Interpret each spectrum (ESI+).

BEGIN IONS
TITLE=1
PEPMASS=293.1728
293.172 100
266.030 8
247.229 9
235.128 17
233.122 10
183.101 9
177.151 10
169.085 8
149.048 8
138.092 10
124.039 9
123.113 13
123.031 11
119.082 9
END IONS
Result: Ion formula probably C17H25O4+. This ion alone may not settle the call. Observed at 230 s.

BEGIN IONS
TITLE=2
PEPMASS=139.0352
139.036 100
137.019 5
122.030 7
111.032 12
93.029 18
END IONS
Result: The ion is C5H8NaO3+. A better scan would help confirm this. Observed at 86 s.

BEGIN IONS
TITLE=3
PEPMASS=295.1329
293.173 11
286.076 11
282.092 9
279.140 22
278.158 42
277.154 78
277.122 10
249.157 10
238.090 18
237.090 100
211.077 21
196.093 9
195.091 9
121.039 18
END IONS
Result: Ion formula probably C19H19O3+. Observed at 171 s.

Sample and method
Sample origin: Homo sapiens
Mass spectrometer: maXis
Sample metadata: material: skin; clinical group: healthy
Data set: DrugMetabolism
